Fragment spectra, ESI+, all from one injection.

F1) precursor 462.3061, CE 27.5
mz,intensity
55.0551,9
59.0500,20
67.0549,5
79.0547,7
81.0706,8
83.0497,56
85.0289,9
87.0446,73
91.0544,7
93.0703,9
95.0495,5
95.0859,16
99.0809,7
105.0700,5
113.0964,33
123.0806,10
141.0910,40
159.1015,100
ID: Formula candidates: C23H44NO8+ (score 0.79, explains 88%). Assuming C23H44NO8+: fragment formulas: 159.1015 C8H15O3+, 141.0910 C8H13O2+, 123.0806 C8H11O+, 113.0964 C7H13O+, 105.0700 C8H9+, 99.0809 C6H11O+, 95.0859 C7H11+, 95.0495 C6H7O+, 93.0703 C7H9+, 91.0544 C7H7+, 87.0446 C4H7O2+, 85.0289 C4H5O2+, 83.0497 C5H7O+, 81.0706 C6H9+, 79.0547 C6H7+, 67.0549 C5H7+, 59.0500 C3H7O+, 55.0551 C4H7+. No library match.

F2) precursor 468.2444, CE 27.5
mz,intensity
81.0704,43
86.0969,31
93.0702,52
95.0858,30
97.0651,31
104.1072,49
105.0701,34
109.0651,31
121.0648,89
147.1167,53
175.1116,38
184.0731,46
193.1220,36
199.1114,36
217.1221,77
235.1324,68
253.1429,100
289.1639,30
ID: Fragments with one fitting formula: 147.1167 C11H15+, 121.0648 C8H9O+, 109.0651 C7H9O+, 105.0701 C8H9+, 104.1072 C5H14NO+, 97.0651 C6H9O+, 95.0858 C7H11+, 93.0702 C7H9+, 86.0969 C5H12N+, 81.0704 C6H9+. Formula: undetermined. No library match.

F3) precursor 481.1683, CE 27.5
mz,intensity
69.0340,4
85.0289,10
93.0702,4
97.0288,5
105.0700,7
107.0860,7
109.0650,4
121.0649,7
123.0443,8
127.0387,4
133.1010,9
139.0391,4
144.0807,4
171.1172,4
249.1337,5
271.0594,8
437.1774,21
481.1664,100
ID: Fragments with one fitting formula: 171.1172 C13H15+, 144.0807 C10H10N+, 139.0391 C7H7O3+, 133.1010 C10H13+, 127.0387 C6H7O3+, 123.0443 C7H7O2+, 121.0649 C8H9O+, 109.0650 C7H9O+, 107.0860 C8H11+, 105.0700 C8H9+, 97.0288 C5H5O2+, 93.0702 C7H9+, 85.0289 C4H5O2+, 69.0340 C4H5O+. Formula candidates: C21H30NaO11+ (score 0.35, explains 90%). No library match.

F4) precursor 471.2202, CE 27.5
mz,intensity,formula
55.0550,2,C4H7+
69.0706,3,C5H9+
79.0546,2,C6H7+
81.0703,7,C6H9+
91.0546,2,C7H7+
93.0703,4,C7H9+
95.0499,1,C6H7O+
95.0856,3,C7H11+
105.0702,3,C8H9+
107.0858,3,C8H11+
109.1013,1,C8H13+
119.0856,3,C9H11+
121.1013,2,C9H13+
137.0595,2,C8H9O2+
145.1017,1,C11H13+
333.0780,6,
335.0941,13,
471.2192,100,precursor
ID: C21H36NaO10+; most likely C21H36O10 as [M+Na]+. No structure assigned. Estimated probability 0.98.

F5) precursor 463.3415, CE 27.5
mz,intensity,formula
55.0187,6,C3H3O+
55.0550,16,C4H7+
57.0706,17,C4H9+
69.0705,19,C5H9+
71.0861,8,C5H11+
79.0546,6,C6H7+
81.0703,6,C6H9+
93.0706,6,C7H9+
95.0860,6,C7H11+
107.0491,14,C7H7O+
109.0288,18,C6H5O2+
125.0232,29,C6H5O3+
135.0439,19,C8H7O2+
151.0392,19,C8H7O3+
161.0230,14,C9H5O3+
179.0333,8,C9H7O4+
197.0441,100,C9H9O5+
463.3426,27,precursor
ID: Tentative composition C28H47O5+. Estimated probability 0.85.

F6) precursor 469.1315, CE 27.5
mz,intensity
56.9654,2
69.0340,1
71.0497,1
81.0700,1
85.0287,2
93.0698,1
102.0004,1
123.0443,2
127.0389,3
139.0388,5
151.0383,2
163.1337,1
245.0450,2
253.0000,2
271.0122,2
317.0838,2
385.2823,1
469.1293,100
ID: Fragments with one fitting formula: 163.1337 C8H19O3+, 139.0388 C7H7O3+, 127.0389 C6H7O3+, 123.0443 C7H7O2+, 93.0698 C7H9+, 85.0287 C4H5O2+, 81.0700 C6H9+, 71.0497 C4H7O+, 69.0340 C4H5O+. Formula: undetermined. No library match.

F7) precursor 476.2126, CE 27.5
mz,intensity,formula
55.0187,26,C3H3O+
57.0343,37,C3H5O+
61.0291,15,C2H5O2+
69.0342,48,C4H5O+
73.0291,56,C3H5O2+
81.0705,14,C6H9+
85.0289,100,C4H5O2+
87.0444,10,C4H7O2+
97.0286,55,C5H5O2+
105.0702,39,C8H9+
115.0392,24,C5H7O3+
119.0855,41,C9H11+
127.0386,20,C6H7O3+
133.0498,28,C5H9O4+
133.0648,47,C9H9O+
137.0595,39,C8H9O2+
145.0495,21,C6H9O4+
165.0909,83,C10H13O2+
ID: [M+NH4]+ of C21H30O11; a weak lead is Gein, C=CCc1ccc(OC2OC(COC3OCC(O)C(O)C3O)C(O)C(O)C2O)c(OC)c1 or something close to it. Estimated probability 0.52.
Possible structures for C21H30O11 [M+NH4]+ (probability): Gein, C=CCc1ccc(OC2OC(COC3OCC(O)C(O)C3O)C(O)C(O)C2O)c(OC)c1 0.44; none of these 0.56

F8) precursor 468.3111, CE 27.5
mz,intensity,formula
67.0550,8,C5H7+
79.0548,9,C6H7+
81.0704,16,C6H9+
89.0602,40,
91.0546,9,C7H7+
93.0703,15,C7H9+
95.0858,10,C7H11+
103.0546,35,C8H7+
105.0701,12,C8H9+
107.0859,14,C8H11+
109.1015,7,C8H13+
119.0857,9,C9H11+
131.0491,100,C9H7O+
133.0859,14,
145.1010,9,C11H13+
283.1749,23,
285.2205,8,
433.2734,14,C29H37O3+ loss of H2O + NH3
ID: C29H42NO4+; most likely C29H38O4 as [M+NH4]+. No structure assigned. Class: Prenol lipids. Estimated probability 0.75.

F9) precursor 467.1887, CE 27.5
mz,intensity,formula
85.0287,3,C4H5O2+
93.0704,2,C7H9+
111.0441,2,C6H7O2+
123.0439,7,C7H7O2+
127.0389,2,C6H7O3+
149.0230,9,C8H5O3+
153.0178,10,C7H5O4+
231.0651,5,C13H11O4+
259.0592,5,
279.1437,5,C12H23O7+
287.0547,2,
287.1239,3,
305.0655,5,
323.1322,4,C11H24NaO9+
347.1343,3,C15H23O9+
365.1440,2,C15H25O10+
449.1795,4,C21H30NaO9+ loss of H2O
467.1877,100,precursor
ID: Tentative composition C21H32NaO10+. Estimated probability 0.81.

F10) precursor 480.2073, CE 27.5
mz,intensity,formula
55.0186,8,C3H3O+
57.0342,11,C3H5O+
61.0292,5,C2H5O2+
69.0341,24,C4H5O+
71.0498,42,C4H7O+
73.0290,5,C3H5O2+
83.0496,5,C5H7O+
85.0289,100,C4H5O2+
97.0287,17,C5H5O2+
99.0442,7,C5H7O2+
101.0235,5,C4H5O3+
121.0648,11,C8H9O+
127.0389,35,C6H7O3+
129.0546,15,C6H9O3+
137.0231,5,C7H5O3+
145.0493,23,C6H9O4+
147.0649,8,C6H11O4+
163.0598,7,C6H11O5+
ID: Likely Verbasoside, CC1OC(OC2C(O)C(CO)OC(OCCc3ccc(O)c(O)c3)C2O)C(O)C(O)C1O or a close isomer (C20H30O12, [M+NH4]+). Estimated probability 0.80.
Possible structures for C20H30O12 [M+NH4]+ (probability): Forsythoside E, CC1OC(OCC2OC(OCCc3ccc(O)c(O)c3)C(O)C(O)C2O)C(O)C(O)C1O 0.20; CC1OC(OC2C(OCCc3ccc(O)c(O)c3)OC(CO)C(O)C2O)C(O)C(O)C1O 0.11; Verbasoside, CC1OC(OC2C(O)C(CO)OC(OCCc3ccc(O)c(O)c3)C2O)C(O)C(O)C1O 0.11; none of these 0.58

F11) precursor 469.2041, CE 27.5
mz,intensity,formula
57.0342,1,C3H5O+
69.0340,1,C4H5O+
69.0705,2,C5H9+
79.0546,2,C6H7+
81.0704,3,C6H9+
85.0289,2,C4H5O2+
91.0547,2,C7H7+
93.0704,3,C7H9+
95.0857,2,C7H11+
105.0699,2,C8H9+
107.0857,2,C8H11+
109.0653,1,C7H9O+
109.1016,1,C8H13+
119.0855,2,C9H11+
147.1169,1,C11H15+
333.0784,11,
337.1611,2,
469.2035,100,precursor
ID: Tentative composition C21H34NaO10+. Estimated probability 0.51.

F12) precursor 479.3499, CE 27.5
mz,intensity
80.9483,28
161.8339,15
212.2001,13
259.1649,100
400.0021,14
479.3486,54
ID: Tentative composition C30H48NaO3+.

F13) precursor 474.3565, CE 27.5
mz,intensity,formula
69.0705,7,C5H9+
81.0704,14,C6H9+
93.0703,12,C7H9+
95.0858,12,C7H11+
105.0701,21,C8H9+
107.0856,12,C8H11+
109.1014,9,C8H13+
119.0854,18,C9H11+
121.0647,7,C8H9O+
121.1013,12,C9H13+
131.0849,12,C10H11+
133.1012,10,C10H13+
145.1010,100,C11H13+
147.1164,9,C11H15+
159.1163,16,C12H15+
161.0959,17,C11H13O+
175.1113,10,C12H15O+
201.1633,45,C15H21+
ID: Tentative composition C29H48NO4+. Estimated probability 0.51.

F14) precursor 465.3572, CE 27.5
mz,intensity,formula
55.0550,10,C4H7+
57.0707,26,C4H9+
69.0705,19,C5H9+
71.0861,16,C5H11+
79.0546,6,C6H7+
81.0703,12,C6H9+
83.0496,10,C5H7O+
83.0861,12,C6H11+
85.1015,8,C6H13+
95.0859,11,C7H11+
111.0444,18,C6H7O2+
125.0232,12,C6H5O3+
125.0595,13,C7H9O2+
127.0389,10,C6H7O3+
153.0545,100,C8H9O3+
181.0495,5,C9H9O4+
199.0598,64,C9H11O5+
465.3557,63,precursor
ID: Tentative composition C28H49O5+. Estimated probability 0.74.

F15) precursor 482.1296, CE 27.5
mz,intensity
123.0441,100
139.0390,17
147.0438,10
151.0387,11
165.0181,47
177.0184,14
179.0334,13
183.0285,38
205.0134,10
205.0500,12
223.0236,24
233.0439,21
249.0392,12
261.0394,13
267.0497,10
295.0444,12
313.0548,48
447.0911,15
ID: Fragments with one fitting formula: 139.0390 C7H7O3+, 123.0441 C7H7O2+. Formula: undetermined. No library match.

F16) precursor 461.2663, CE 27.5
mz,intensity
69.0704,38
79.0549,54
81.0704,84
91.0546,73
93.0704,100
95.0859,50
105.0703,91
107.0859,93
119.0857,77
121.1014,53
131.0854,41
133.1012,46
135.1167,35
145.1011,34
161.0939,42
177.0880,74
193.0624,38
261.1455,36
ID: Fragments with one fitting formula: 145.1011 C11H13+, 135.1167 C10H15+, 133.1012 C10H13+, 131.0854 C10H11+, 121.1014 C9H13+, 119.0857 C9H11+, 107.0859 C8H11+, 105.0703 C8H9+, 95.0859 C7H11+, 93.0704 C7H9+, 91.0546 C7H7+, 81.0704 C6H9+, 79.0549 C6H7+, 69.0704 C5H9+. Formula candidates: C28H38NaO4+ (score 0.11, explains 90%). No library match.

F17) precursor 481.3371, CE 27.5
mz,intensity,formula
55.0551,25,C4H7+
67.0549,29,C5H7+
69.0706,72,C5H9+
81.0704,100,C6H9+
83.0861,23,C6H11+
85.0289,33,C4H5O2+
85.0654,16,C5H9O+
93.0702,18,C7H9+
95.0859,79,C7H11+
97.0288,18,C5H5O2+
97.1015,17,C7H13+
107.0858,18,C8H11+
109.1014,55,C8H13+
121.1014,18,C9H13+
123.1169,55,C9H15+
247.2419,18,C18H31+
265.2524,16,
283.2626,30,
ID: C24H49O9+; most likely C24H48O9 as [M+H]+. No structure assigned. Estimated probability 0.76.

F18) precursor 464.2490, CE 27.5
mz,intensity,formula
69.0341,6,C4H5O+
71.0497,5,C4H7O+
85.0289,15,C4H5O2+
119.0856,8,C9H11+
131.0853,7,C10H11+
133.1013,5,C10H13+
145.1013,4,C11H13+
149.1326,5,C11H17+
157.1011,5,C12H13+
159.1167,100,C12H15+
171.1164,10,C13H15+
173.1322,46,C13H17+
175.1118,4,C12H15O+
177.1271,16,C12H17O+
219.1378,38,C14H19O2+
231.1379,4,
237.1479,22,C14H21O3+
255.1576,5,
ID: Tentative composition C21H38NO10+. Estimated probability 0.82.
Possible structures for C21H34O10 [M+NH4]+ (probability): CC1C(=O)CC23CC(O)OC2(CC(O)C3C)C1(C)COC1OC(CO)C(O)C(O)C1O 0.14; none of these 0.86

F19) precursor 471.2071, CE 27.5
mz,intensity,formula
57.0342,14,C3H5O+
59.0499,100,C3H7O+
67.0548,13,C5H7+
71.0498,53,C4H7O+
79.0548,10,C6H7+
81.0705,22,C6H9+
83.0498,24,C5H7O+
85.0289,83,C4H5O2+
85.0653,87,C5H9O+
95.0858,11,C7H11+
101.0600,87,C5H9O2+
103.0391,11,C4H7O3+
109.0649,12,C7H9O+
127.0752,70,C7H11O2+
129.0544,12,C6H9O3+
145.0858,70,C7H13O3+
163.0963,46,C7H15O4+
273.1693,14,C14H25O5+
ID: C19H35O13+; most likely C19H34O13 as [M+H]+. No structure assigned. Estimated probability 0.71.
Possible structures for C19H34O13 [M+H]+ (probability): COC1OC(C)C(OC2OC(C)C(O)C(O)C2O)C(OC2OC(C)C(O)C(O)C2O)C1O 0.10; COC1OC(C)C(OC2OC(C)C(O)C(OC3OC(C)C(O)C(O)C3O)C2O)C(O)C1O 0.08; COC1OC(C)C(O)C(O)C1OC1OC(C)C(O)C(O)C1OC1OC(C)C(O)C(O)C1O 0.06; COC1C(O)C(C)OC(OC2C(OC3C(O)OC(C)C(O)C3O)OC(C)C(O)C2O)C1O 0.05; COC1C(OC2C(O)C(C)OC(OC3C(O)C(C)OC(O)C3O)C2O)OC(C)C(O)C1O 0.05; none of these 0.66

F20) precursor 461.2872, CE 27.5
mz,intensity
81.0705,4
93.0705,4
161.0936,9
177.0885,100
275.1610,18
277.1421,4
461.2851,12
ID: Formula candidates: C25H42NaO6+ (score 0.30, explains 79%). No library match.

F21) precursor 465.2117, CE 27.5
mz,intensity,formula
91.0547,21,C7H7+
107.0494,29,C7H7O+
121.0647,16,C8H9O+
129.0698,24,C10H9+
137.0596,17,C8H9O2+
151.0752,19,C9H11O2+
157.0646,16,C11H9O+
161.0595,62,C10H9O2+
161.0959,18,C11H13O+
167.0701,100,C9H11O3+
174.0673,17,C11H10O2+•
175.0751,18,C11H11O2+
181.0857,58,C10H13O3+
189.0907,58,C12H13O2+
303.0496,22,
343.1535,24,C20H23O5+
360.1556,23,
361.1636,75,
ID: C24H33O9+; most likely C24H32O9 as [M+H]+. No structure assigned. Estimated probability 0.75.

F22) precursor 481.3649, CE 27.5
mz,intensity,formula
57.0600,1,
57.9523,1,
81.0700,1,C6H9+
93.0703,1,C7H9+
105.0700,1,C8H9+
107.0473,1,C5H8NaO+
155.1470,1,
261.1466,4,C14H22NaO3+
261.1825,17,C15H26NaO2+
261.2083,1,
481.3647,100,precursor
ID: C30H50NaO3+; most likely C30H50O3 as [M+Na]+. No structure assigned. Estimated probability 0.85.

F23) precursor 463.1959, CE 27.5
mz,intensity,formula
57.0343,26,C3H5O+
73.0290,44,C3H5O2+
91.0546,27,C7H7+
119.0492,23,C8H7O+
137.0596,100,C8H9O2+
151.0751,83,C9H11O2+
161.0595,25,C10H9O2+
163.0750,25,C10H11O2+
175.0747,17,C11H11O2+
189.0906,26,C12H13O2+
195.0802,25,C14H11O+
227.1066,29,C15H15O2+
255.1007,22,
285.1123,19,C17H17O4+
287.1275,41,C17H19O4+
313.1424,31,
317.0647,21,
331.1532,49,
ID: Tentative composition C24H31O9+. Estimated probability 0.81.

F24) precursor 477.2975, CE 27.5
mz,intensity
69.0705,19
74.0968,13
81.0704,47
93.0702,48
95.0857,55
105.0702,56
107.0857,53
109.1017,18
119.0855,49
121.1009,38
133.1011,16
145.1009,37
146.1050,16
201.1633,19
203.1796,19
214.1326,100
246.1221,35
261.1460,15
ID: Fragments with one fitting formula: 145.1009 C11H13+, 133.1011 C10H13+, 121.1009 C9H13+, 119.0855 C9H11+, 109.1017 C8H13+, 107.0857 C8H11+, 105.0702 C8H9+, 95.0857 C7H11+, 93.0702 C7H9+, 81.0704 C6H9+, 74.0968 C4H12N+, 69.0705 C5H9+. Formula: undetermined. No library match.

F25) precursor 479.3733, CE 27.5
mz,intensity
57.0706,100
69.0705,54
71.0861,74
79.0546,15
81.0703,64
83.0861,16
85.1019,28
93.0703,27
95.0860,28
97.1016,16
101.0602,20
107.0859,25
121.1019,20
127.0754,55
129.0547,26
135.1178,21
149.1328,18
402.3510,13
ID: Fragments with one fitting formula: 149.1328 C11H17+, 129.0547 C6H9O3+, 127.0754 C7H11O2+, 121.1019 C9H13+, 107.0859 C8H11+, 101.0602 C5H9O2+, 97.1016 C7H13+, 95.0860 C7H11+, 93.0703 C7H9+, 85.1019 C6H13+, 83.0861 C6H11+, 81.0703 C6H9+, 79.0546 C6H7+, 71.0861 C5H11+, 69.0705 C5H9+. Formula: undetermined. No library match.

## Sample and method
Species named by the depositors: Illicium henryi
Mass spectrometer: Q Exactive
Project: Reference metabolome of Illicium henryi, several tissues, redundant spectra removed
